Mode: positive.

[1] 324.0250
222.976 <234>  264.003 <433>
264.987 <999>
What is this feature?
Likely inorganic or metal-containing ion. A better scan would help confirm this. tR 4687 s.

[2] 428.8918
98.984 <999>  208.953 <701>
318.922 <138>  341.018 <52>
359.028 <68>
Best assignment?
[M+H]+ of C9H15Cl6O4P; probably Tris(1,3-dichloro-2-propyl) phosphate, O=P(OC(CCl)CCl)(OC(CCl)CCl)OC(CCl)CCl or a near isomer. tR 4685 s.
Fragment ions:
- 208.953: C3H8Cl2O4P+
Structure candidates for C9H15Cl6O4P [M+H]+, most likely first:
- 0.40 Tris(1,3-dichloro-2-propyl) phosphate, O=P(OC(CCl)CCl)(OC(CCl)CCl)OC(CCl)CCl
- 0.60 something else

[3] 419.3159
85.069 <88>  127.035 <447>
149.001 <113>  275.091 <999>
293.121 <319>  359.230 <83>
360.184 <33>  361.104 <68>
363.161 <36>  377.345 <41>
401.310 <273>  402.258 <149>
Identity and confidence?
Tentative composition C26H43O4+. Some main peaks are unassigned, so the spectrum may be mixed. tR 4673 s.

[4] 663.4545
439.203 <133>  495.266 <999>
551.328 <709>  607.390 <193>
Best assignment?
Likely Tris(2,4-di-tert-butylphenyl)phosphate, CC(C)(C)c1ccc(OP(=O)(Oc2ccc(C(C)(C)C)cc2C(C)(C)C)Oc2ccc(C(C)(C)C)cc2C(C)(C)C)c(C(C)(C)C)c1 (C42H63O4P, [M+H]+). Likely class: Organic phosphoric acids and derivatives. tR 4646 s.
Fragment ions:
- 439.203: C26H32O4P+
- 495.266: C30H40O4P+
- 551.328: C34H48O4P+
- 607.390: C38H56O4P+ loss of C4H8
Structure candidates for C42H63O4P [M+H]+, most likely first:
- 0.80 Tris(2,4-di-tert-butylphenyl)phosphate, CC(C)(C)c1ccc(OP(=O)(Oc2ccc(C(C)(C)C)cc2C(C)(C)C)Oc2ccc(C(C)(C)C)cc2C(C)(C)C)c(C(C)(C)C)c1
- 0.04 tris(3,5-ditert-butylphenyl) phosphate, CC(C)(C)c1cc(OP(=O)(Oc2cc(C(C)(C)C)cc(C(C)(C)C)c2)Oc2cc(C(C)(C)C)cc(C(C)(C)C)c2)cc(C(C)(C)C)c1
- 0.16 something else

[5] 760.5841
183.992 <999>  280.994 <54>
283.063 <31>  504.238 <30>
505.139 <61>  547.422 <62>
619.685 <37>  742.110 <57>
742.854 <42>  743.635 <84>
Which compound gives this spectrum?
Tentative composition C42H83NO8P+. Likely class: Glycerophospholipids. tR 4667 s.
Fragment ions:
- 183.992: C7H5O4P+•

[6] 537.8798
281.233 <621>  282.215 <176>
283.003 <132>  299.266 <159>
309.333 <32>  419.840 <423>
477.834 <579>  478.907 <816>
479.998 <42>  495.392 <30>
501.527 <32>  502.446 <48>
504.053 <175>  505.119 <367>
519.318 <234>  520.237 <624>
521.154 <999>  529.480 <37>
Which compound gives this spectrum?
Likely inorganic or metal-containing ion. A better scan would help confirm this. tR 4681 s.

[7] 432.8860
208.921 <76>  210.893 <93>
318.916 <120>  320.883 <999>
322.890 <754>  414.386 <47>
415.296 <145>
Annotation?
Likely inorganic or metal-containing ion. A better scan would help confirm this. tR 4648 s.

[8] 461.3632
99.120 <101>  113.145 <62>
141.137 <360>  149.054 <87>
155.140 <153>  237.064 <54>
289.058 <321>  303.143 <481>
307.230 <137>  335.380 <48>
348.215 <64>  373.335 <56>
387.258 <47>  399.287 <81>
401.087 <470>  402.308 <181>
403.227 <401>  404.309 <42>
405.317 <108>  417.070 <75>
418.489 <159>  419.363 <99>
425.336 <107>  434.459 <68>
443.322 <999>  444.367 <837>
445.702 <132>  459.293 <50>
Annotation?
Tentative composition C29H49O4+. A better scan would help confirm this. Some main peaks are unassigned, so the spectrum may be mixed. tR 4698 s.

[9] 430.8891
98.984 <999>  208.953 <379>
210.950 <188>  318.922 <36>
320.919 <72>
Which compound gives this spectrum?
Likely inorganic or metal-containing ion. tR 4696 s.

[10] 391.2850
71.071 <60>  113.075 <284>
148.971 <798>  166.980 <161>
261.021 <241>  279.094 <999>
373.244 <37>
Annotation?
Tentative composition C24H39O4+. A better scan would help confirm this. Some main peaks are unassigned, so the spectrum may be mixed. tR 4703 s.

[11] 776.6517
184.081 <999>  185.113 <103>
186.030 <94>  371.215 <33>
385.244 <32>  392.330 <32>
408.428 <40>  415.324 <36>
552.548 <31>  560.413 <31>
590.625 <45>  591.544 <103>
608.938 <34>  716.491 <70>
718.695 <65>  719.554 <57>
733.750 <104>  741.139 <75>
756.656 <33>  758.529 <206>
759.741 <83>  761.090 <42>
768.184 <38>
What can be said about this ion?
Tentative composition C44H91NO7P+. A better scan would help confirm this. tR 4691 s.

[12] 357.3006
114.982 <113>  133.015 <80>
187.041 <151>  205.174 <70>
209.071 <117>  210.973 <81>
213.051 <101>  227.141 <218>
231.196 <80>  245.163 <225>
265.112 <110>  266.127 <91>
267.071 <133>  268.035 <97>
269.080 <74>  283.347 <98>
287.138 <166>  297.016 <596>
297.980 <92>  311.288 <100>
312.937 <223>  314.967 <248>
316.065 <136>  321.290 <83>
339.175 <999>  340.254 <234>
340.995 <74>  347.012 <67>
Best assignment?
Tentative composition C21H41O4+. A better scan would help confirm this. Some main peaks are unassigned, so the spectrum may be mixed. tR 4700 s.

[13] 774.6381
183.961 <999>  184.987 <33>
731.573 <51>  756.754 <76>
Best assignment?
Tentative composition C44H89NO7P+. A better scan would help confirm this. tR 4666 s.

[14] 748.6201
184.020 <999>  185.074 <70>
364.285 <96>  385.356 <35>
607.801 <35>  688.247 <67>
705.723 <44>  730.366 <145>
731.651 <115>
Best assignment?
Tentative composition C42H87NO7P+. A better scan would help confirm this. Some main peaks are unassigned, so the spectrum may be mixed. tR 4684 s.

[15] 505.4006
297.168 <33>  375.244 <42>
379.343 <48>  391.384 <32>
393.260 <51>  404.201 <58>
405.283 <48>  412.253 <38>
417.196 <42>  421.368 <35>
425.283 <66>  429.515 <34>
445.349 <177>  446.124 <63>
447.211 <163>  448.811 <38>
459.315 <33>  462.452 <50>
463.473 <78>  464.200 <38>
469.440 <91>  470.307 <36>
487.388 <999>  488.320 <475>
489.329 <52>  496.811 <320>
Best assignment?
Tentative composition C30H53N2O4+. tR 4674 s.

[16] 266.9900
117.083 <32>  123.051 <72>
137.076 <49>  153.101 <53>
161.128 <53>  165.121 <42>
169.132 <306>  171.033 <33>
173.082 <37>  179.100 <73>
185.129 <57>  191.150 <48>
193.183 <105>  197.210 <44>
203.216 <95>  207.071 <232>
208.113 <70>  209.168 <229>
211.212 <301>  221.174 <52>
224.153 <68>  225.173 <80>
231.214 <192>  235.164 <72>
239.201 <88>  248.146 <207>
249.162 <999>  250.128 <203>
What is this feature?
Likely inorganic or metal-containing ion. A better scan would help confirm this. tR 4704 s.

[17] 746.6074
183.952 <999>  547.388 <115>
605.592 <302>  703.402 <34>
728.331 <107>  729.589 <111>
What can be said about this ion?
Tentative composition C42H85NO7P+. A better scan would help confirm this. Some main peaks are unassigned, so the spectrum may be mixed. tR 4663 s.

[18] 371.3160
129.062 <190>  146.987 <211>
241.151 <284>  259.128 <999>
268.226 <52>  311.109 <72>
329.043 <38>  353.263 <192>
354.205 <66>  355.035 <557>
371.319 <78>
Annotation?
Ion formula C22H43O4+; adduct and structure open. A better scan would help confirm this. Some main peaks are unassigned, so the spectrum may be mixed. tR 4668 s.

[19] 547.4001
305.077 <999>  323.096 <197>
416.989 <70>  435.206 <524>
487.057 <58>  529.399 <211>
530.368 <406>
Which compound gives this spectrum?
Ion formula C33H55O6+; adduct and structure open. A better scan would help confirm this. Some main peaks are unassigned, so the spectrum may be mixed. tR 4696 s.

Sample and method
Organism or sample type: Homo sapiens
Instrument: LTQ Orbitrap Velos
Strain: Calu-3
Time: 0 h
Method: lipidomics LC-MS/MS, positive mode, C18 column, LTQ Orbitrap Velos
Treatment: mock infection
Material: cultured lung cells, lipid extract
Extract: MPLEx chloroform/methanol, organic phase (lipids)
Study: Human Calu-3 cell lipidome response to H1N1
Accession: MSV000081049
